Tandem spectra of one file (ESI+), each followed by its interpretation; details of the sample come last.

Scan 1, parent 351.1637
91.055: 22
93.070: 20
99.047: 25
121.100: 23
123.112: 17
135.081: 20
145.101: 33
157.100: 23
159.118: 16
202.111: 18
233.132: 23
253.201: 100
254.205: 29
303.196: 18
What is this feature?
Best ion formula, uncertain: C19H27O4S+. A better scan would help confirm this. Much of the strong signal is not assigned to this ion. It comes off at 312 s.

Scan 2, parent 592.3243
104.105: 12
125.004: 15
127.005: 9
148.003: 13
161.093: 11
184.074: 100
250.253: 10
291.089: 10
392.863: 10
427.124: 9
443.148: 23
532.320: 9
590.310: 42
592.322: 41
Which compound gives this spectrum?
C28H51NO10P+; most likely C28H50NO10P as [M+H]+. No structure assigned. It comes off at 313 s.
Possible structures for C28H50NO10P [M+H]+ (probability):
  2-(prostaglandin H2)-glycero-3-phosphocholine, CCCCCC(O)C=CC1C2CC(OO2)C1CC=CCCCC(=O)OC(CO)COP(=O)([O-])OCC[N+](C)(C)C (0.39)
  2-(prostaglandin E2)-glycero-3-phosphocholine, CCCCCC(O)C=CC1C(O)CC(=O)C1CC=CCCCC(=O)OC(CO)COP(=O)([O-])OCC[N+](C)(C)C (0.26)
  not listed (0.35)
Peak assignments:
  m/z 592.322 precursor
  m/z 291.089 C18H13NO3+•
  m/z 250.253 C17H32N+

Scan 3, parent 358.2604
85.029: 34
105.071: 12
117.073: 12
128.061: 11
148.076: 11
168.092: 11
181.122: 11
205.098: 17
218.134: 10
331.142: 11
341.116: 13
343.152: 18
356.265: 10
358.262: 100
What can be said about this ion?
Low-mass fragments fit 85.029 C4H5O2+. It comes off at 314 s.

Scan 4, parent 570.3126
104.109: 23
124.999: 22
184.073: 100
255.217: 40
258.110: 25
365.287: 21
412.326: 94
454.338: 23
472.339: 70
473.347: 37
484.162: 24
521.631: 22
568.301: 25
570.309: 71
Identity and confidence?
Not annotated. It comes off at 314 s.

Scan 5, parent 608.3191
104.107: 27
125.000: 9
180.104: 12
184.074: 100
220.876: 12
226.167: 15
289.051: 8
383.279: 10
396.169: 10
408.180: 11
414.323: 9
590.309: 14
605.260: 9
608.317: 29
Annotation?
C28H51NO11P+; most likely C28H50NO11P as [M+H]+. No structure assigned. It comes off at 314 s.
Possible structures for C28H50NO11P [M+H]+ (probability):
  2-(prostaglandin G2)-glycero-3-phosphocholine, CCCCCC(C=CC1C2CC(OO2)C1CC=CCCCC(=O)OC(CO)COP(=O)([O-])OCC[N+](C)(C)C)OO (0.39)
  CCCCCC(O)C=CC1C(O)CC(O)C1CC=CCC(=O)OCC(COP(=O)([O-])OCC[N+](C)(C)C)OC(C)=O (0.06)
  CCCCCC(O)C=CC1C(O)CC(O)C1CC=CCC(=O)OC(COC(C)=O)COP(=O)([O-])OCC[N+](C)(C)C (0.03)
  not listed (0.52)
Peak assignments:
  m/z 608.317 precursor
  m/z 590.309 C28H49NO10P+ (H2O lost)
  m/z 414.323 C23H44NO5+
  m/z 383.279 C22H39O5+
  m/z 125.000 C2H6O4P+
  m/z 104.107 C5H14NO+

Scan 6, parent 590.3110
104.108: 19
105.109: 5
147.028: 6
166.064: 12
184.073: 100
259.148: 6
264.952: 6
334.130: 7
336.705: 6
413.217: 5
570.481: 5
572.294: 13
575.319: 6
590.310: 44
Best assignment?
Best ion formula, uncertain: C28H49NO10P+. This ion alone may not settle the call. It comes off at 315 s.
Peak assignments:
  m/z 590.310 precursor
  m/z 259.148 C20H19+
  m/z 104.108 C5H14NO+

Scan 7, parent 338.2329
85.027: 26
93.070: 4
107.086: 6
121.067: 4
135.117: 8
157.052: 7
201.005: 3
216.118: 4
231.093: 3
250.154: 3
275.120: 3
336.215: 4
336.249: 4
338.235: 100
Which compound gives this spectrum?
Low-mass fragments fit 135.117 C10H15+, 107.086 C8H11+, 93.070 C7H9+. It comes off at 316 s.

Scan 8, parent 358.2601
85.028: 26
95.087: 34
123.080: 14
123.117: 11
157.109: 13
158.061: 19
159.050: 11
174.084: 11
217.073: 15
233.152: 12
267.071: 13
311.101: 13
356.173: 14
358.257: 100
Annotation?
Best ion formula, uncertain: C19H36NO5+. A better scan would help confirm this. It comes off at 316 s.

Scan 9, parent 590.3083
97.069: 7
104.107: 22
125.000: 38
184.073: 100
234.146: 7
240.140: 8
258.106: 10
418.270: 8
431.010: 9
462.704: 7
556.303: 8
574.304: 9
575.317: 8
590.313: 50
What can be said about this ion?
Best ion formula, uncertain: C28H49NO10P+. It comes off at 316 s.
Possible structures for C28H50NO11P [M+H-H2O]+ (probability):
  2-(prostaglandin G2)-glycero-3-phosphocholine, CCCCCC(C=CC1C2CC(OO2)C1CC=CCCCC(=O)OC(CO)COP(=O)([O-])OCC[N+](C)(C)C)OO (0.14)
  not listed (0.86)
Peak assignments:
  m/z 590.313 precursor
  m/z 125.000 C2H6O4P+
  m/z 104.107 C5H14NO+

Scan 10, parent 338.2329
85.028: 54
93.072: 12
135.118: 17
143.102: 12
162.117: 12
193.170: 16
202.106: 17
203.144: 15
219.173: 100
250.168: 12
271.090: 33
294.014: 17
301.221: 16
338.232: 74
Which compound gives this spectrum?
Best ion formula, uncertain: C19H32NO4+. It comes off at 317 s.

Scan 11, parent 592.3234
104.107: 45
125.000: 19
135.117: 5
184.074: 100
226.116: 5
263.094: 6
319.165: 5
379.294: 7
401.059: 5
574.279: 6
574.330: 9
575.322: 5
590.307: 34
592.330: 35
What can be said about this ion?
Best ion formula, uncertain: C28H51NO10P+. It comes off at 322 s.
Possible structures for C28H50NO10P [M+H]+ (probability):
  2-(prostaglandin E2)-glycero-3-phosphocholine, CCCCCC(O)C=CC1C(O)CC(=O)C1CC=CCCCC(=O)OC(CO)COP(=O)([O-])OCC[N+](C)(C)C (0.30)
  2-(prostaglandin H2)-glycero-3-phosphocholine, CCCCCC(O)C=CC1C2CC(OO2)C1CC=CCCCC(=O)OC(CO)COP(=O)([O-])OCC[N+](C)(C)C (0.12)
  not listed (0.58)
Peak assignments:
  m/z 592.330 precursor
  m/z 135.117 C10H15+
  m/z 125.000 C2H6O4P+
  m/z 104.107 C5H14NO+

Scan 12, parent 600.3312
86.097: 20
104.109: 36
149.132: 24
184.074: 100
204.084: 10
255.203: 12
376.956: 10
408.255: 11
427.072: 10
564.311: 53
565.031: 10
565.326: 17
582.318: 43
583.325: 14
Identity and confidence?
Ion formula C30H51NO9P+; adduct and structure open. A better scan would help confirm this. It comes off at 322 s.

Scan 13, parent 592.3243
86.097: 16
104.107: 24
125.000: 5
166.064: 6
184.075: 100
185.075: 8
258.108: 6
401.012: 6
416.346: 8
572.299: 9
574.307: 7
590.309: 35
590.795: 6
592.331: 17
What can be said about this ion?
C28H51NO10P+; most likely C28H50NO10P as [M+H]+. No structure assigned. Likely class: Fatty Acyls. It comes off at 323 s.
Possible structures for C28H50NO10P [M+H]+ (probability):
  2-(prostaglandin H2)-glycero-3-phosphocholine, CCCCCC(O)C=CC1C2CC(OO2)C1CC=CCCCC(=O)OC(CO)COP(=O)([O-])OCC[N+](C)(C)C (0.39)
  2-(prostaglandin E2)-glycero-3-phosphocholine, CCCCCC(O)C=CC1C(O)CC(=O)C1CC=CCCCC(=O)OC(CO)COP(=O)([O-])OCC[N+](C)(C)C (0.37)
  not listed (0.24)
Peak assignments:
  m/z 592.331 precursor
  m/z 125.000 C2H6O4P+
  m/z 104.107 C5H14NO+
  m/z 86.097 C5H12N+

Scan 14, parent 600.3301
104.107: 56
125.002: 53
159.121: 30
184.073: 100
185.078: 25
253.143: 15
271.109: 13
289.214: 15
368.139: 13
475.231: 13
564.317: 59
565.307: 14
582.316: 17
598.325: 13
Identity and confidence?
C30H51NO9P+; most likely C30H50NO9P as [M+H]+. No structure assigned. It comes off at 324 s.

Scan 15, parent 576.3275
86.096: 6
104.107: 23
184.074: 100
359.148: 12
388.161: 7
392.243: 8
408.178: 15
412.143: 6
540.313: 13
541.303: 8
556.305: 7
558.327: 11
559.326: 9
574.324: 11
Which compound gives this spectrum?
Tentatively the lipid LPC 20:4;O2 (C28H50NO9P, [M+H]+). A better scan would help confirm this. It comes off at 324 s.
Peak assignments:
  m/z 408.178 C17H31NO8P+
  m/z 392.243 C22H34NO5+
  m/z 359.148 C16H26NO6P+•
  m/z 104.107 C5H14NO+
  m/z 86.096 C5H12N+

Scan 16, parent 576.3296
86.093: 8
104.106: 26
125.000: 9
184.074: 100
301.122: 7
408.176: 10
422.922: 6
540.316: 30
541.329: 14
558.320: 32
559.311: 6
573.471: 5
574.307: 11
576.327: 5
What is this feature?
C28H51NO9P+; most likely C28H50NO9P as [M+H]+. No structure assigned. It comes off at 326 s.
Peak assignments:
  m/z 576.327 precursor
  m/z 558.320 C28H49NO8P+ (H2O lost)
  m/z 301.122 C21H17O2+
  m/z 125.000 C2H6O4P+
  m/z 104.106 C5H14NO+

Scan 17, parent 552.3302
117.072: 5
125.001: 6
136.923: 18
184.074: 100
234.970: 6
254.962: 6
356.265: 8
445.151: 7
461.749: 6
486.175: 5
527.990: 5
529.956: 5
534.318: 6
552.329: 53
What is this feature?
Best ion formula, uncertain: C26H51NO9P+. It comes off at 327 s.
Peak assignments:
  m/z 552.329 precursor
  m/z 534.318 C26H49NO8P+ (H2O lost)
  m/z 125.001 C2H6O4P+

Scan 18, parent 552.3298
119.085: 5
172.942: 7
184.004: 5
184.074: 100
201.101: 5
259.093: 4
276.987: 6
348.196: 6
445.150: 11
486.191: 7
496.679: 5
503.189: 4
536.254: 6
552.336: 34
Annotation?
Best ion formula, uncertain: C26H51NO9P+. It comes off at 328 s.
Peak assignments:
  m/z 552.336 precursor
  m/z 259.093 C8H20O7P+
  m/z 119.085 C9H11+

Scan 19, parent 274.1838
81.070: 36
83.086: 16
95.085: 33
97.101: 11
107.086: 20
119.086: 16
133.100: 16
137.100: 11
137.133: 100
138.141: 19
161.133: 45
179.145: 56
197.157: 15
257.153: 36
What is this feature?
Ion formula C14H28NO2S+; adduct and structure open. A better scan would help confirm this. It comes off at 329 s.

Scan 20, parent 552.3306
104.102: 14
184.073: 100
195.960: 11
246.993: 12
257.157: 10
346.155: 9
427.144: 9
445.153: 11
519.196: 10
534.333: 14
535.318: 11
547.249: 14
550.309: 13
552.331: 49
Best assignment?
Ion formula C26H51NO9P+; adduct and structure open. A better scan would help confirm this. It comes off at 329 s.

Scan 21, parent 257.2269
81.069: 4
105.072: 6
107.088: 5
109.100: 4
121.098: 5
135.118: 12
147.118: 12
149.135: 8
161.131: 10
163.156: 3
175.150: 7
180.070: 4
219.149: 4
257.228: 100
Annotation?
Best ion formula, uncertain: C19H29+. It comes off at 330 s.

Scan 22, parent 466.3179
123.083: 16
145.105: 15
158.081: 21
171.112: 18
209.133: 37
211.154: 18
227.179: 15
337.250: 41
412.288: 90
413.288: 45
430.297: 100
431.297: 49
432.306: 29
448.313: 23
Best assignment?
Ion formula C26H44NO6+; adduct and structure open. It comes off at 330 s.

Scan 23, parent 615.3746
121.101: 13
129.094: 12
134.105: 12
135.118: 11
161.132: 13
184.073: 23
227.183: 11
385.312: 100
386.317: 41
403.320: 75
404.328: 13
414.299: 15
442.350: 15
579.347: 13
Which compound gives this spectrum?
C32H55O11+; most likely C32H54O11 as [M+H]+. No structure assigned. It comes off at 330 s.

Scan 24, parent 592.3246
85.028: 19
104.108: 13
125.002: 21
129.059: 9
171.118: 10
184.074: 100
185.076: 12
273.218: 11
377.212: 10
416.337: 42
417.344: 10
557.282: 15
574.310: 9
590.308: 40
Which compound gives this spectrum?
C28H51NO10P+; most likely C28H50NO10P as [M+H]+. No structure assigned. It comes off at 330 s.
Possible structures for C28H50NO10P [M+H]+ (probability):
  2-(prostaglandin H2)-glycero-3-phosphocholine, CCCCCC(O)C=CC1C2CC(OO2)C1CC=CCCCC(=O)OC(CO)COP(=O)([O-])OCC[N+](C)(C)C (0.36)
  2-(prostaglandin E2)-glycero-3-phosphocholine, CCCCCC(O)C=CC1C(O)CC(=O)C1CC=CCCCC(=O)OC(CO)COP(=O)([O-])OCC[N+](C)(C)C (0.34)
  not listed (0.30)
Peak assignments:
  m/z 416.337 C23H46NO5+
  m/z 85.028 C4H5O2+

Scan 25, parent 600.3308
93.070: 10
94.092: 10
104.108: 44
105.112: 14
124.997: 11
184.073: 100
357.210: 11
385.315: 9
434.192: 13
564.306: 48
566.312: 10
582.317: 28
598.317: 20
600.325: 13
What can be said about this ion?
Tentatively the lipid PC 22:5;O (C30H50NO9P, [M+H]+). It comes off at 330 s.
Peak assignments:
  m/z 600.325 precursor
  m/z 582.317 C30H49NO8P+ (H2O lost)
  m/z 564.306 C30H47NO7P+ (2 H2O lost)
  m/z 434.192 C19H33NO8P+
  m/z 93.070 C7H9+

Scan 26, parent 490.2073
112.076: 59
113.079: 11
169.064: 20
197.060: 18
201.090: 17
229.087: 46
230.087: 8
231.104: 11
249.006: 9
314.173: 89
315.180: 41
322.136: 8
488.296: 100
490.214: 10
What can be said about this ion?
Best ion formula, uncertain: C25H32NO9+. It comes off at 331 s.
Peak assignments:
  m/z 315.180 C16H27O6+
  m/z 314.173 C16H26O6+•
  m/z 231.104 C17H13N+•
  m/z 230.087 C6H16NO8+
  m/z 201.090 C13H13O2+
  m/z 197.060 C13H9O2+
  m/z 169.064 C12H9O+
  m/z 112.076 C6H10NO+

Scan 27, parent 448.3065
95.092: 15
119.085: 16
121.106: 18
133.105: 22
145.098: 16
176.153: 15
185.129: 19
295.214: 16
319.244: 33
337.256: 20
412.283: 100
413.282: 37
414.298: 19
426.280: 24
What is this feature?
Best ion formula, uncertain: C26H42NO5+. Much of the strong signal is not assigned to this ion. It comes off at 331 s.

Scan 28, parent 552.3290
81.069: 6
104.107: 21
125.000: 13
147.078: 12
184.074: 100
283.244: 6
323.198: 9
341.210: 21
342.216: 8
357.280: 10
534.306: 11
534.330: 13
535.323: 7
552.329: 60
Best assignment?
Best ion formula, uncertain: C26H51NO9P+. It comes off at 332 s.
Peak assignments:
  m/z 552.329 precursor
  m/z 341.210 C18H32NO3P+•
  m/z 323.198 C15H32O5P+
  m/z 125.000 C2H6O4P+
  m/z 104.107 C5H14NO+
  m/z 81.069 C6H9+

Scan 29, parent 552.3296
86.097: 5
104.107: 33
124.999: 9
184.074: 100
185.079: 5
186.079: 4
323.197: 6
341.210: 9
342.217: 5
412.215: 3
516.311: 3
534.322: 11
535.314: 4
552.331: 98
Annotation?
Tentatively the lipid LPC 18:2;O2 (C26H50NO9P, [M+H]+). It comes off at 333 s.
Peak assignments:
  m/z 552.331 precursor
  m/z 124.999 C2H6O4P+
  m/z 104.107 C5H14NO+
  m/z 86.097 C5H12N+

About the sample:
Species: Homo sapiens
Instrument: maXis 4G
Preparation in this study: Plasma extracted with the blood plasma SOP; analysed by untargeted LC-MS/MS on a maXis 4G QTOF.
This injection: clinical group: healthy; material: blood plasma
Project: Nobel twin study blood plasma
